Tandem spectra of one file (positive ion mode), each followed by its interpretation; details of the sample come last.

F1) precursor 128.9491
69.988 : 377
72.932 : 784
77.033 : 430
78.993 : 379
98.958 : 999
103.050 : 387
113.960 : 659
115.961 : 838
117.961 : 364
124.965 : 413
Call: Reads as inorganic or metal-containing ion. A better scan would help confirm this. Confidence 0.78. Retention time: 3.2 min.

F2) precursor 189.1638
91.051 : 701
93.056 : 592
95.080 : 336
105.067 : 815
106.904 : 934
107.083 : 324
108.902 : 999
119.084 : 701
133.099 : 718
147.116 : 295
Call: Ion formula probably C14H21+. Much of the strong signal is not assigned to this ion. Retention time: 4.0 min.

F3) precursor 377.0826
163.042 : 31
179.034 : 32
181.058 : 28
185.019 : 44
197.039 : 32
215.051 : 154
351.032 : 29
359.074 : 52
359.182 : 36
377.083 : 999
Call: [M+Na]+ of C16H18O9; a weak lead is Chlorogenic Acid, O=C(C=Cc1ccc(O)c(O)c1)OC1CC(O)(C(=O)O)CC(O)C1O or something close to it. Confidence 0.56. Retention time: 3.3 min.
Peaks: 179.034 C9H7O4+; 215.051 C7H12NaO6+; 359.074 C16H16NaO8+; 377.083 precursor
Chance of each structure for C16H18O9 [M+Na]+: Chlorogenic Acid, O=C(C=Cc1ccc(O)c(O)c1)OC1CC(O)(C(=O)O)CC(O)C1O, p=0.22; O=C(C=Cc1ccc(O)c(O)c1)OC1CC(O)CC(O)(C(=O)O)C1O, p=0.05; O=C(C=Cc1ccc(O)c(O)c1)OC1CC(O)C(C(=O)O)C(O)C1O, p=0.04; none of these, p=0.69

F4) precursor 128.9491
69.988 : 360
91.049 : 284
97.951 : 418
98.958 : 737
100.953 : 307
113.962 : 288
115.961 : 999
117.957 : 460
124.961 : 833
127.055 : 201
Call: Reads as inorganic or metal-containing ion. Confidence 0.80. Retention time: 3.8 min.

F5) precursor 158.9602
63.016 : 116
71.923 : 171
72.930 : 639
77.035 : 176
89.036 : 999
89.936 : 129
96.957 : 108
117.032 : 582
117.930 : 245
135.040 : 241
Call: Formula: undetermined. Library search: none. Retention time: 3.1 min.

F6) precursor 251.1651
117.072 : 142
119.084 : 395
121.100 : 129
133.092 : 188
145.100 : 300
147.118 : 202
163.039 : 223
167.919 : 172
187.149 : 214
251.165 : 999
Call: Neutral losses: CH2O2 + H2O to 187.149. Formula: undetermined. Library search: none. Retention time: 3.2 min.

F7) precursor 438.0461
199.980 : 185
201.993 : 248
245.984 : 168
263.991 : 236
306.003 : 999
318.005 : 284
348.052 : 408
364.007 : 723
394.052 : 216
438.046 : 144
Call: Reads as iron adduct ion (FeC14H22O12+). Confidence 0.84. Retention time: 0.8 min.

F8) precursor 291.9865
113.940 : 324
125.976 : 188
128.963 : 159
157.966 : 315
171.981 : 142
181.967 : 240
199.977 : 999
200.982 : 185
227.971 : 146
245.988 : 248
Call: Ion formula probably C9H8Cl2N3O4+. Confidence 0.53. Retention time: 1.0 min.
Peaks: 199.977 C7H4Cl2N3+; 227.971 C8H4Cl2N3O+

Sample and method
Sample origin: Tasmannia piperita
MS platform: Xevo G2 XS Tof
Preparation in this study: Plant extract analysed by UPLC-QTOF (Xevo G2 XS) in data-dependent acquisition mode.
Method: collision energy ramp 15-30 V
Material: plant extract
Data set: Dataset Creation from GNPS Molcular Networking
